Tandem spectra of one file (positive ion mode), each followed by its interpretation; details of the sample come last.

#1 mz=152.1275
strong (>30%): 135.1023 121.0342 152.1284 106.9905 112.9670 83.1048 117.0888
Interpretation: Best ion formula, uncertain: C6H18NO3+. A better scan would help confirm this. Elutes at 2.2 min.

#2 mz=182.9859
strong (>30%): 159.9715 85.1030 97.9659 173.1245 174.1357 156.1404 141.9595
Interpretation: Likely inorganic or metal-containing ion. A better scan would help confirm this. Confidence 0.77. Elutes at 2.2 min.

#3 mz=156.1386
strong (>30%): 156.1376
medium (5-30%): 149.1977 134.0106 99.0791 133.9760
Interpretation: Best ion formula, uncertain: C9H18NO+. Elutes at 2.3 min.

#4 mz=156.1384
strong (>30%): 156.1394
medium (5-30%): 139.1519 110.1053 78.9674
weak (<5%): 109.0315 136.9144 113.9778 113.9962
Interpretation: Best ion formula, uncertain: C9H18NO+. A better scan would help confirm this. Elutes at 2.3 min.

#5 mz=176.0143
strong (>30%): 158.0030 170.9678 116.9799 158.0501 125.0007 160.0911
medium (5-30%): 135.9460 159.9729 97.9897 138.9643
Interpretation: Mass differences fit H2O to 158.0030. Elutes at 2.4 min.

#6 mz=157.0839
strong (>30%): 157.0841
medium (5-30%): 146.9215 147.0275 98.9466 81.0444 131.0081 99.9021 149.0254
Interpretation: Best ion formula, uncertain: C6H14NaO3+. Another ion of the same compound would help confirm this. Elutes at 2.6 min.

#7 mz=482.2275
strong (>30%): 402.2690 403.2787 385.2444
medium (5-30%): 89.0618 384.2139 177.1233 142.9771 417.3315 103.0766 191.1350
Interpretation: Mass differences fit SO3 to 402.2690. Small ions: 103.0766 C5H11O2+. Elutes at 2.7 min.

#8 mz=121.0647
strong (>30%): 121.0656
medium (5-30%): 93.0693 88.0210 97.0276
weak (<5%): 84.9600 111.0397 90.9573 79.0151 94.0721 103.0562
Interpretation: Best ion formula, uncertain: C8H9O+. Elutes at 2.8 min.

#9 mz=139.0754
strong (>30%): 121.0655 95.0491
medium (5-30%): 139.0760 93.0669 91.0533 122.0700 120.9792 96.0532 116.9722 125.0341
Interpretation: C8H11O2+; most likely C8H10O2 as [M+H]+. No structure assigned. A better scan would help confirm this. Confidence 0.80. Elutes at 2.8 min.
Peak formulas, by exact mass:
- m/z 139.0760 C8H11O2+ (precursor)
- m/z 121.0655 C8H9O+ (loss of H2O)
- m/z 95.0491 C6H7O+ (loss of C2H4O)
- m/z 91.0533 C7H7+ (loss of CH4O2)
Ranked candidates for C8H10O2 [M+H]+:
- Anisyl alcohol, COc1ccc(CO)cc1 0.10
- not listed 0.90

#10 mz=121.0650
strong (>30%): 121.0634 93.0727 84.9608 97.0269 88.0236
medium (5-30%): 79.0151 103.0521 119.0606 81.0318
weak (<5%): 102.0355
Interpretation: Best ion formula, uncertain: C8H9O+. Elutes at 3.0 min.

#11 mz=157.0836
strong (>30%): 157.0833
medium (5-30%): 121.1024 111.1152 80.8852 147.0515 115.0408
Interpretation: The ion is C6H14NaO3+. Another ion of the same compound would help confirm this. Elutes at 3.1 min.

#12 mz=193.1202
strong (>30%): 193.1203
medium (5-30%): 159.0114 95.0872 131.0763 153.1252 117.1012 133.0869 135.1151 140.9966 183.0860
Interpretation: Best ion formula, uncertain: C10H18NaO2+. Another ion of the same compound would help confirm this. Elutes at 3.2 min.

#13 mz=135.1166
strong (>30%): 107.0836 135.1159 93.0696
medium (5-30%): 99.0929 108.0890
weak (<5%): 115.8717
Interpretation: The ion is C10H15+. Elutes at 3.2 min.

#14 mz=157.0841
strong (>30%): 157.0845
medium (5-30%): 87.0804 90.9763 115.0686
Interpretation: Best ion formula, uncertain: C6H14NaO3+. Another ion of the same compound would help confirm this. Elutes at 3.3 min.

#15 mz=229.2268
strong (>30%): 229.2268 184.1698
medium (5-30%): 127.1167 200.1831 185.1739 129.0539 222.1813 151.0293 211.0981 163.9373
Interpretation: The ion is C13H29N2O+. A better scan would help confirm this. Elutes at 3.3 min.

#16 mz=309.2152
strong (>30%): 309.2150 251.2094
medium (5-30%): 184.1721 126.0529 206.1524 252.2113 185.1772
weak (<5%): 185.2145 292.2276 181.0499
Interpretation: Best ion formula, uncertain: C15H30N2NaO3+. Another ion of the same compound would help confirm this. Confidence 0.89. Elutes at 3.4 min.
Peak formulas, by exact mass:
- m/z 309.2150 C15H30N2NaO3+ (precursor)
- m/z 126.0529 C4H9NNaO2+

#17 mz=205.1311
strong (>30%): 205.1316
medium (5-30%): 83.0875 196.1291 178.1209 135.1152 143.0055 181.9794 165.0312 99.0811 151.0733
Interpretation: Best ion formula, uncertain: C10H18N2NaO+. A better scan would help confirm this. Elutes at 3.4 min.

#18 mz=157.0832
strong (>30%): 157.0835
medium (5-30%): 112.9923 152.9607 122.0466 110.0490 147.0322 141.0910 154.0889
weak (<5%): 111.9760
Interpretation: Best ion formula, uncertain: C6H14NaO3+. Another ion of the same compound would help confirm this. Elutes at 3.4 min.

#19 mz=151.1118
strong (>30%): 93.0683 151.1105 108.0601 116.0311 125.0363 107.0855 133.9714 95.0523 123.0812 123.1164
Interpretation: The ion is C10H15O+. Some main peaks are unassigned, so the spectrum may be mixed. Elutes at 3.4 min.

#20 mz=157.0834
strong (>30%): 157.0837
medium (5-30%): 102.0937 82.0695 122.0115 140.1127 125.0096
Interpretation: Best ion formula, uncertain: C6H14NaO3+. Another ion of the same compound would help confirm this. Elutes at 3.4 min.

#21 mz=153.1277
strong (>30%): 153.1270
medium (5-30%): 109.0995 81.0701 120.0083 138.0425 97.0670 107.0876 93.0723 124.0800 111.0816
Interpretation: C10H17O+; most likely C10H16O as [M+H]+. No structure assigned. Elutes at 3.4 min.

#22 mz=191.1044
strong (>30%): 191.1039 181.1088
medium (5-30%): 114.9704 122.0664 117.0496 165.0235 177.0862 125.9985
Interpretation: The ion is C10H16NaO2+. Another ion of the same compound would help confirm this. Some main peaks are unassigned, so the spectrum may be mixed. Elutes at 3.4 min.

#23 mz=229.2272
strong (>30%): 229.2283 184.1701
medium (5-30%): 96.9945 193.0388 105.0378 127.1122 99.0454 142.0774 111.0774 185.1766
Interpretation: The ion is C13H29N2O+. A better scan would help confirm this. Elutes at 3.4 min.

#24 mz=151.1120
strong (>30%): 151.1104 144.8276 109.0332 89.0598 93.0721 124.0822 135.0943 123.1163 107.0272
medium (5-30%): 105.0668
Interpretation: Best ion formula, uncertain: C10H15O+. Some main peaks are unassigned, so the spectrum may be mixed. Elutes at 3.5 min.

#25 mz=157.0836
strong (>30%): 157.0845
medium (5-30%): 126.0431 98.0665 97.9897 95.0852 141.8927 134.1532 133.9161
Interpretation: Best ion formula, uncertain: C6H14NaO3+. Another ion of the same compound would help confirm this. Some main peaks are unassigned, so the spectrum may be mixed. Elutes at 3.5 min.

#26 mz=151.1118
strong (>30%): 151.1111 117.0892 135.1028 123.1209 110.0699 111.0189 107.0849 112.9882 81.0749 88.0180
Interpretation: Best ion formula, uncertain: C10H15O+. Some main peaks are unassigned, so the spectrum may be mixed. Elutes at 3.5 min.

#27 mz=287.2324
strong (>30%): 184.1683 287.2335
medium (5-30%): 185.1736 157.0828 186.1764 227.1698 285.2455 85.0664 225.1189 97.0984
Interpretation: The ion is C15H31N2O3+. A better scan would help confirm this. Elutes at 3.5 min.

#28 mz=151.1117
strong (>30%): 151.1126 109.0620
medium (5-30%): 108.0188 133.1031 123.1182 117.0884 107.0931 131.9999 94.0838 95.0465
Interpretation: Best ion formula, uncertain: C10H15O+. Some main peaks are unassigned, so the spectrum may be mixed. Elutes at 3.5 min.

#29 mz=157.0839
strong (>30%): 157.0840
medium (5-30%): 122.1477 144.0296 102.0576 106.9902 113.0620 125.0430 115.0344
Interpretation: Best ion formula, uncertain: C6H14NaO3+. Another ion of the same compound would help confirm this. Elutes at 3.5 min.

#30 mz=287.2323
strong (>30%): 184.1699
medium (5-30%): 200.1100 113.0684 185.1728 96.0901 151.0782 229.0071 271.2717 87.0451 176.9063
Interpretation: Best ion formula, uncertain: C15H31N2O3+. A better scan would help confirm this. Elutes at 3.5 min.

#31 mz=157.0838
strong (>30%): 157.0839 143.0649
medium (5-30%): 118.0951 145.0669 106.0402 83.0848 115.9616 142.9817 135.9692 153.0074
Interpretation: Best ion formula, uncertain: C6H14NaO3+. Another ion of the same compound would help confirm this. Elutes at 3.6 min.

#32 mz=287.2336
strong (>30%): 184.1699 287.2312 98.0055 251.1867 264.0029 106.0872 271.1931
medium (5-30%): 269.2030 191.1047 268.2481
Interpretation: Best ion formula, uncertain: C15H31N2O3+. A better scan would help confirm this. Some main peaks are unassigned, so the spectrum may be mixed. Elutes at 3.6 min.

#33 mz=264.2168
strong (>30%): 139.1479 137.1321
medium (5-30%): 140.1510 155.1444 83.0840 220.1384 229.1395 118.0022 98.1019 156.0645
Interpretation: Ranked ion formulas (unconfirmed): C13H30NO4+ (score 0.17, explains 34%). Elutes at 3.7 min.

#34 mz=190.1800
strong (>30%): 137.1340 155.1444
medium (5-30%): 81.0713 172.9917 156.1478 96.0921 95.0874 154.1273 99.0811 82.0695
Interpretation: The ion is C10H24NO2+. A better scan would help confirm this. Some main peaks are unassigned, so the spectrum may be mixed. Elutes at 3.7 min.

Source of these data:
Source given for the study: Homo sapiens
MS platform: maXis
Study design: Personal beauty products brought in by volunteers were analysed by LC-MS/MS to catalogue ingredients that later appear on skin. The products were sampled before the study (T0) and when volunteers returned to their normal routine (weeks 7-9). Each run is one product from one volunteer.
Material: personal beauty product
Method: UPLC-Q-TOF maXis positive mode
Study: Personal Beauty products used during T0 and T7-T9
